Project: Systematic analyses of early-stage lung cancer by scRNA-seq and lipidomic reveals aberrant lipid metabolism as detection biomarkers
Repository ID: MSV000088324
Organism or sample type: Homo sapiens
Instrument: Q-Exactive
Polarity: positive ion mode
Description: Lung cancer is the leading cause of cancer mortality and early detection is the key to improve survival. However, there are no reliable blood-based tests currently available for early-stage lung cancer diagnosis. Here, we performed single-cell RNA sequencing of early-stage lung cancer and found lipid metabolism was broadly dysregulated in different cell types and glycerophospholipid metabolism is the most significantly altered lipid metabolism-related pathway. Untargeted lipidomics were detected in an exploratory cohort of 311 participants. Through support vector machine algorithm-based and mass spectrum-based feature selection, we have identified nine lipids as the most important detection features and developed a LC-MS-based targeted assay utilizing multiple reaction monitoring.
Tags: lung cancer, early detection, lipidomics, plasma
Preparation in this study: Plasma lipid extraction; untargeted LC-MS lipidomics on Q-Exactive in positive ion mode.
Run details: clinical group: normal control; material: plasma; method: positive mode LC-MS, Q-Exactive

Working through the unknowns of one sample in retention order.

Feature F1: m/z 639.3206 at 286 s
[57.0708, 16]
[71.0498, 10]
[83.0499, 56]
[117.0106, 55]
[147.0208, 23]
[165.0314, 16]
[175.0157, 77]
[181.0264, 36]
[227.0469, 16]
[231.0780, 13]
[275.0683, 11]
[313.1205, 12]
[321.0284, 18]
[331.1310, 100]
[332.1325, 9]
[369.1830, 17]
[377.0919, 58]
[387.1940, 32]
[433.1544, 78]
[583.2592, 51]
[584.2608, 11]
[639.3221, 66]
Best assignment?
Precursor loses C4H8 to 583.2592. Fragments with one fitting formula: 57.0708 C4H9+. No confident formula. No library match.

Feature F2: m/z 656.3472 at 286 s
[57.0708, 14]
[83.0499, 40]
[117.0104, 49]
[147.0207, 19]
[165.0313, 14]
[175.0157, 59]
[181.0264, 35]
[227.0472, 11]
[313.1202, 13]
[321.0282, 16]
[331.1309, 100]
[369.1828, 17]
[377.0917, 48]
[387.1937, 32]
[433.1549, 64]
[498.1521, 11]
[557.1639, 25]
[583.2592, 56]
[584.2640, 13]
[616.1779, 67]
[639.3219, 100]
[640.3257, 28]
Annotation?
Precursor loses NH3 to 639.3219. Fragments with one fitting formula: 57.0708 C4H9+. No confident formula. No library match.

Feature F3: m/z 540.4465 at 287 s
[57.0707, 5] C4H9+
[59.0613, 80]
[71.0863, 5] C5H11+
[73.0293, 21] C3H5O2+
[85.1021, 4]
[86.0971, 3]
[88.1128, 22]
[89.0605, 100]
[90.0638, 4]
[91.9283, 4]
[95.0859, 3]
[95.1139, 3]
[102.1277, 2]
[103.0396, 50] C4H7O3+
[104.1077, 9]
[133.0863, 47]
[177.1126, 13]
[315.1290, 15]
[327.2017, 60] C14H31O8+
[482.3606, 3]
[520.2797, 3]
[540.4426, 5]
What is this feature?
Best ion formula, uncertain: C28H62NO8+. Confidence 0.76.

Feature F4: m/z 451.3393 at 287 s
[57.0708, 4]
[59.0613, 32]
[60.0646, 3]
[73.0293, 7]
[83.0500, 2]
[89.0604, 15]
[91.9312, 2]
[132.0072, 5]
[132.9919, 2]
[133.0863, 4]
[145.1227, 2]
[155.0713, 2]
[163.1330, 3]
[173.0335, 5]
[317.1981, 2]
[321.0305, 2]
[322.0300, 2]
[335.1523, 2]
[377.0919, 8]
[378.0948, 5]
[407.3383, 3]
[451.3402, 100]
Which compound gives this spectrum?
Fragments with one fitting formula: 163.1330 C8H19O3+, 89.0604 C4H9O2+, 73.0293 C3H5O2+, 59.0613 C2H7N2+, 57.0708 C4H9+. Often a marker: 89.0604 (polyethylene glycol unit); isomers are possible. Ranked ion formulas (unconfirmed): C22H47N2O7+ 0.11. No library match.

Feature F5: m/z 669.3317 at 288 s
[55.0552, 5] C4H7+
[57.0709, 12] C4H9+
[83.0499, 72] C5H7O+
[129.0703, 5] C10H9+
[147.0804, 4] C10H11O+
[147.1172, 12] C11H15+
[175.0159, 10] C6H8O4P+
[181.0264, 100] C5H10O5P+
[189.0316, 34] C7H10O4P+
[227.0470, 20] C10H12O4P+
[241.0629, 8] C11H14O4P+
[245.0942, 9] C11H18O4P+
[257.0573, 5] C11H14O5P+
[283.1100, 13] C14H20O4P+
[313.1205, 56] C15H22O5P+
[314.1234, 5]
[369.1832, 55] C19H30O5P+
[370.1865, 8]
[557.2078, 18] C26H39O9P2+
[613.2699, 43] C30H47O9P2+ loss of C4H8
[614.2742, 10]
[669.3325, 78] C34H55O9P2+ precursor
Best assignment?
Likely formula C34H54O9P2 ([M+H]+, ion C34H55O9P2+). Confidence 0.85.
Chance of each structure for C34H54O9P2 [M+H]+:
- COP(=O)(OCC1(CO)COP(=O)(Oc2ccc(C(C)(C)C)cc2C(C)(C)C)OC1)Oc1ccc(C(C)(C)C)cc1C(C)(C)C (in silico) 19%
- other 81%

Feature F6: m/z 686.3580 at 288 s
[57.0708, 9] C4H9+
[83.0499, 74] C5H7O+
[91.0587, 6]
[147.1170, 12] C11H15+
[175.0157, 10] C6H8O4P+
[181.0264, 97] C5H10O5P+
[189.0315, 32] C7H10O4P+
[227.0471, 22] C10H12O4P+
[241.0625, 7] C11H14O4P+
[245.0940, 11] C11H18O4P+
[257.0567, 5]
[283.1098, 14] C14H20O4P+
[313.1204, 56] C15H22O5P+
[314.1223, 5]
[369.1831, 61] C19H30O5P+
[370.1861, 9]
[557.2075, 28] C26H39O9P2+
[558.2113, 7]
[613.2703, 47] C30H47O9P2+ loss of C4H11N
[614.2726, 12]
[669.3326, 100] C34H55O9P2+ loss of NH3
[670.3358, 29]
Best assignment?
Likely formula C34H54O9P2 ([M+NH4]+, ion C34H58NO9P2+). Confidence 0.79.

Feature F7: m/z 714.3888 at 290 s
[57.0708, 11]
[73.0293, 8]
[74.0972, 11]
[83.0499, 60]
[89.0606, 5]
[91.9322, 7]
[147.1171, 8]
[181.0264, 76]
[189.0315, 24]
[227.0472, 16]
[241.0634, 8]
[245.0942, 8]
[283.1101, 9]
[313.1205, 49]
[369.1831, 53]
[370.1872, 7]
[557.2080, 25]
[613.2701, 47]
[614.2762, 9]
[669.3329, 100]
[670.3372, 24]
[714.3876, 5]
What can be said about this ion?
Precursor loses C2H7N to 669.3329. Fragments with one fitting formula: 74.0972 C4H12N+, 73.0293 C3H5O2+, 57.0708 C4H9+. No confident formula. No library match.

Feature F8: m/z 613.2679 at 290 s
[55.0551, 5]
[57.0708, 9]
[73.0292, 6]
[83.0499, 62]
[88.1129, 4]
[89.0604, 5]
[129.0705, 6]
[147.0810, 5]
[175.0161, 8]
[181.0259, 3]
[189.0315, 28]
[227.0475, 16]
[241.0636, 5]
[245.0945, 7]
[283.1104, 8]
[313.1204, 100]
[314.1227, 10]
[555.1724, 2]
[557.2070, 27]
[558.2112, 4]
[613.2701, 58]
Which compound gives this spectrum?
Precursor loses C4H8 to 557.2070. Fragments with one fitting formula: 129.0705 C10H9+, 73.0292 C3H5O2+, 57.0708 C4H9+, 55.0551 C4H7+. No confident formula. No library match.

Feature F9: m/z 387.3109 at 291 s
[57.0344, 85] C3H5O+
[57.0708, 41] C4H9+
[59.0612, 33]
[67.0550, 12] C5H7+
[69.0706, 12] C5H9+
[71.0864, 51] C5H11+
[75.0449, 100] C3H7O2+
[81.0707, 28] C6H9+
[83.0502, 8] C5H7O+
[83.0862, 32] C6H11+
[85.1019, 35] C6H13+
[87.0447, 8] C4H7O2+
[89.0603, 10]
[95.0860, 49] C7H11+
[97.1020, 8] C7H13+
[109.1016, 22] C8H13+
[123.1173, 9] C9H15+
[131.0709, 45] C6H11O3+
[239.2369, 48] C16H31O+
[331.1329, 7]
[371.2243, 9]
[387.3096, 64] C22H43O5+ precursor
Best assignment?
Likely formula C22H42O5 ([M+H]+, ion C22H43O5+). Confidence 0.84.

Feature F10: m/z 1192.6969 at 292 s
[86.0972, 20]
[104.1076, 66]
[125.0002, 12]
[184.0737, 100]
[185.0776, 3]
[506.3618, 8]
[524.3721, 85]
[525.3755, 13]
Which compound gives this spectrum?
Fragments with one fitting formula: 104.1076 C5H14NO+, 86.0972 C5H12N+. Often a marker: 104.1076 (choline); isomers are possible. No confident formula. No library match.

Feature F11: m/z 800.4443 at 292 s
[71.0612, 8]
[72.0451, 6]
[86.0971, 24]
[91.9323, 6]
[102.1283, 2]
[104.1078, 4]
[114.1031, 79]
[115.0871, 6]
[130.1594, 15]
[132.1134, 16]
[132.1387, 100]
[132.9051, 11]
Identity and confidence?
Fragments with one fitting formula: 132.1387 C7H18NO+, 132.1134 C5H14N3O+, 130.1594 C8H20N+, 115.0871 C5H11N2O+, 86.0971 C5H12N+, 72.0451 C3H6NO+, 71.0612 C3H7N2+. Often a marker: 86.0971 (leucine or isoleucine immonium); isomers are possible. No confident formula. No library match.

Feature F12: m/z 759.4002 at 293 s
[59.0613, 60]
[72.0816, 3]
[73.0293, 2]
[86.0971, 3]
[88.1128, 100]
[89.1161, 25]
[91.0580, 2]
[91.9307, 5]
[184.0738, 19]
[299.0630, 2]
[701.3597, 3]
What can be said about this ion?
Fragments with one fitting formula: 88.1128 C5H14N+, 59.0613 C2H7N2+. No confident formula. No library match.

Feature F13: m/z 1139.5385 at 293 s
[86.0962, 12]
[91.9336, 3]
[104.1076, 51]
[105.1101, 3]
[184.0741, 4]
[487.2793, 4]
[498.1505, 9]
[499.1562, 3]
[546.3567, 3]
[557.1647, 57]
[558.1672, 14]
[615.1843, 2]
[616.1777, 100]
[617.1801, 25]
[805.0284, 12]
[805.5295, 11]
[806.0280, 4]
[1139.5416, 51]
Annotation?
Fragments with one fitting formula: 104.1076 C5H14NO+, 86.0962 C5H12N+. Often a marker: 104.1076 (choline); isomers are possible. No confident formula. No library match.

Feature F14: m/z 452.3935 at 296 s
[57.0708, 5] C4H9+
[59.0612, 4]
[73.0293, 9] C3H5O2+
[89.0604, 100]
[91.9300, 21]
[103.0395, 11] C4H7O3+
[107.0707, 3]
[109.0556, 2]
[116.9050, 2]
[133.0864, 50]
[145.1227, 4]
[151.0965, 3]
[155.0704, 12] C8H11O3+
[163.1335, 4] C8H19O3+
[177.1117, 3]
[195.1232, 2]
[239.1494, 73] C10H23O6+
[240.1530, 4]
[270.0514, 2]
[315.1281, 4]
[317.1969, 4]
[435.3726, 3]
Annotation?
[M+NH4]+ of C24H50O6; a weak lead is CCCCCCCCCCCCCCOCCOCCOCCOCCOCCO or something close to it. Class: Organooxygen compounds. Confidence 0.57.
Chance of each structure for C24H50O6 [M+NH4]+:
- CCCCCCCCCCCCCCOCCOCCOCCOCCOCCO 57%
- other 43%

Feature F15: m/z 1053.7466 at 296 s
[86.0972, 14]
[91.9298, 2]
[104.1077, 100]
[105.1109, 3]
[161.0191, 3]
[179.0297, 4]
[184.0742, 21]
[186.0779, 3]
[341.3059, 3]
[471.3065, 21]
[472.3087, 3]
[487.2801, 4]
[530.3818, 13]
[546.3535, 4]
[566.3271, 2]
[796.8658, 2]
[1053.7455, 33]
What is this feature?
Fragments with one fitting formula: 104.1077 C5H14NO+, 86.0972 C5H12N+. Often a marker: 104.1077 (choline); isomers are possible. No confident formula. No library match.

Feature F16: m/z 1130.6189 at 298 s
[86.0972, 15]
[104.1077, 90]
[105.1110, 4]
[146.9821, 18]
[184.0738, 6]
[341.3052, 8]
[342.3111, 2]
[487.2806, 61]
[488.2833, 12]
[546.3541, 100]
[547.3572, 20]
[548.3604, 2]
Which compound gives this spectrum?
Fragments with one fitting formula: 104.1077 C5H14NO+, 86.0972 C5H12N+. Often a marker: 104.1077 (choline); isomers are possible. No confident formula. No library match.

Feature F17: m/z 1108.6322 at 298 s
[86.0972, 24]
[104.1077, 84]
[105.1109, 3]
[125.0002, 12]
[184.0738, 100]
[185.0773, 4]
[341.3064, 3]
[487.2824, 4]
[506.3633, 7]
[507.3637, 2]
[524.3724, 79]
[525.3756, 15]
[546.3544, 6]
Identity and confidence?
Fragments with one fitting formula: 104.1077 C5H14NO+, 86.0972 C5H12N+. Often a marker: 104.1077 (choline); isomers are possible. No confident formula. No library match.

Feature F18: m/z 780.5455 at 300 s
[69.0708, 5] C5H9+
[89.0605, 6] C4H9O2+
[91.9300, 28]
[95.0862, 5] C7H11+
[99.0446, 5] C5H7O2+
[104.1078, 10]
[133.0868, 11] C6H13O3+
[177.0904, 4]
[181.2296, 5]
[184.0742, 21]
[309.2798, 100] C20H37O2+
[309.3132, 8]
[310.2818, 11]
[369.0230, 6]
[434.2112, 5]
[647.3181, 6]
[647.4375, 5] C34H63O11+
[657.5923, 6]
[699.9048, 5]
[780.5443, 9] C40H78NO13+ precursor
Annotation?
Best ion formula, uncertain: C40H78NO13+. Confidence 0.58.
Chance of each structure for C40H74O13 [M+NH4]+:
- CCCCCCCCC=CCCCCCCCC(=O)OCCOCCOCCOCCOCCOCCOCCOCCOC(=O)CCCCC(=O)O (in silico) 16%
- other 84%

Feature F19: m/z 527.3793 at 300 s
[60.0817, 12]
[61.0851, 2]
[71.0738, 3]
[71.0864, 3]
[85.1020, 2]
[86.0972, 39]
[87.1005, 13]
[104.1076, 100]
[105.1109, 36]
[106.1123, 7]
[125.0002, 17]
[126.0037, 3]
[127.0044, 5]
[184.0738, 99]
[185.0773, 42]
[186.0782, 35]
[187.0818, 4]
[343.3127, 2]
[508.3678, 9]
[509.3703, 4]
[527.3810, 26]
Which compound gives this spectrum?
Fragments with one fitting formula: 104.1076 C5H14NO+, 86.0972 C5H12N+, 60.0817 C3H10N+. Often a marker: 104.1076 (choline); isomers are possible. No confident formula. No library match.

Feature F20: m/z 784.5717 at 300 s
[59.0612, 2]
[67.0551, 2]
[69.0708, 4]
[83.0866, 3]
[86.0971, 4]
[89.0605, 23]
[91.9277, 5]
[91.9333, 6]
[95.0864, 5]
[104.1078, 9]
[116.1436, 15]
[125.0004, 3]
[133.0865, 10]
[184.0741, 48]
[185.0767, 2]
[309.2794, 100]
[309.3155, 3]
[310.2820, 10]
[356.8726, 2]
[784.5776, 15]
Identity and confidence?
Fragments with one fitting formula: 116.1436 C7H18N+, 104.1078 C5H14NO+, 95.0864 C7H11+, 89.0605 C4H9O2+. Often a marker: 89.0605 (polyethylene glycol unit); isomers are possible. No confident formula. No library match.

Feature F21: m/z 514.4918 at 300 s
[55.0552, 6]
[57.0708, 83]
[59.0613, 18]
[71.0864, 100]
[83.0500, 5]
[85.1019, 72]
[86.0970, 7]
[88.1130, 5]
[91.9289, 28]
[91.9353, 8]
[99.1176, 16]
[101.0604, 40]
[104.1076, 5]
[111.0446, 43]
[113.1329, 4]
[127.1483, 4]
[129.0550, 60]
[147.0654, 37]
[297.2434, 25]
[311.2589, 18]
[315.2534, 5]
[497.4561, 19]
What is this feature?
Fragments with one fitting formula: 104.1076 C5H14NO+, 99.1176 C7H15+, 86.0970 C5H12N+, 85.1019 C6H13+, 71.0864 C5H11+, 59.0613 C2H7N2+, 57.0708 C4H9+, 55.0552 C4H7+. No confident formula. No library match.

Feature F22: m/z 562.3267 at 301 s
[60.0816, 3]
[86.0972, 21] C5H12N+
[91.9306, 3]
[104.1076, 100] C5H14NO+
[105.1110, 2]
[503.2547, 19] C23H45KO7P+ loss of C3H9N
[504.2618, 3]
[562.3279, 45] C26H54KNO7P+ precursor
Annotation?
A weak lead: LPC 18:0, C26H54NO7P, [M+K]+. Confidence 0.56.
